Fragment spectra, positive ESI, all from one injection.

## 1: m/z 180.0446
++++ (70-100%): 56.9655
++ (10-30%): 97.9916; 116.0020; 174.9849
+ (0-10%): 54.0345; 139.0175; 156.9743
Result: Probably not a sample metabolite as such: calcium adduct ion, CaC6H10N3O+. Retention time: 4.1 min.

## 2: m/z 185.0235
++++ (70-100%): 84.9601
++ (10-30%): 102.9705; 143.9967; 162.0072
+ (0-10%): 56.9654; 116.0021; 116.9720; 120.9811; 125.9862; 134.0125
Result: Probably not a sample metabolite as such: calcium adduct ion, CaC5H9N2O3+. Retention time: 4.1 min.

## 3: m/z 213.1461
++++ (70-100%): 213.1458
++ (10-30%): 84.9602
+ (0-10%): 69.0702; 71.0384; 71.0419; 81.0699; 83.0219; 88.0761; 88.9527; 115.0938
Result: No formula scored well. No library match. Retention time: 4.2 min.

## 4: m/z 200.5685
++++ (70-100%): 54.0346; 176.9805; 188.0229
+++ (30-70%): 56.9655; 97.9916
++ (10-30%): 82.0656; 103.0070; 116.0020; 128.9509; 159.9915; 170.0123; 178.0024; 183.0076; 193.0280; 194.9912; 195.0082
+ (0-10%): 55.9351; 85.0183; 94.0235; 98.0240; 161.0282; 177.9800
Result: No formula scored well. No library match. Retention time: 4.2 min.

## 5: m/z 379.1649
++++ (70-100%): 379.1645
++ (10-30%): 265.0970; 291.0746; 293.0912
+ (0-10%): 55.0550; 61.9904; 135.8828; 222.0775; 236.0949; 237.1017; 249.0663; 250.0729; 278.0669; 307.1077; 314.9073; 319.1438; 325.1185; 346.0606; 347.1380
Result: Likely formula C22H22N2O4 ([M+H]+, ion C22H23N2O4+). Retention time: 4.2 min.
Possible structures for C22H22N2O4 [M+H]+ (probability): COC(=O)C1=COC(C)C2Cn3ccc4c5ccc(OC)cc5nc-4c3CC12 0.36 | not listed 0.64
Annotated peaks: 379.1645 precursor | 347.1380 C21H19N2O3+ (CH4O lost) | 325.1185 C18H17N2O4+ (C4H6 lost) | 319.1438 C20H19N2O2+ (C2H4O2 lost) | 307.1077 C18H15N2O3+ (C4H8O lost) | 293.0912 C17H13N2O3+ (C5H10O lost) | 265.0970 C16H13N2O2+ (C6H10O2 lost) | 250.0729 C15H10N2O2+• | 249.0663 C15H9N2O2+ (C7H14O2 lost) | 237.1017 C15H13N2O+ (C7H10O3 lost) | 222.0775 C11H12NO4+ (C11H11N lost) | 55.0550 C4H7+

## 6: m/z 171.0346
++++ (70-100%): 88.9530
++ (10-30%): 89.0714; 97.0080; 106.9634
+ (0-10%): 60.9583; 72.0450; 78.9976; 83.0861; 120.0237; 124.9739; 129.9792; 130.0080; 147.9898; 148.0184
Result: No formula scored well. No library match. Retention time: 4.2 min.

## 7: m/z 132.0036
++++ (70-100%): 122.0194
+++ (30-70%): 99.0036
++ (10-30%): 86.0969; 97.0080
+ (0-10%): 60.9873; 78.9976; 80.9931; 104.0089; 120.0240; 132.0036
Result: Probably not a sample metabolite as such: magnesium adduct ion, MgC4H5O2Na+. Retention time: 4.2 min.

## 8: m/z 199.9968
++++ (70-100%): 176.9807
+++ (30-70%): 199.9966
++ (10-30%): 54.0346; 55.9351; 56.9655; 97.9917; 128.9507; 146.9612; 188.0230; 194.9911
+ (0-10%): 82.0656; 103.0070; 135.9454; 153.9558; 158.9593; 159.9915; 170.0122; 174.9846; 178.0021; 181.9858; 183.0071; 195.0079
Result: Likely inorganic or metal-containing ion. This scan alone may not settle the call. Retention time: 4.2 min.

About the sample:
Acquired on: Q Exactive Plus
Method: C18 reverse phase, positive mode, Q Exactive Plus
Setting: city: Norman
Material: backyard soil
Extract: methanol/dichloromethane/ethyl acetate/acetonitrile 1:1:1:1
State: OK
Study: Universtiy of Oklahoma USA soils 2019
Tags: soil, citizen science
MassIVE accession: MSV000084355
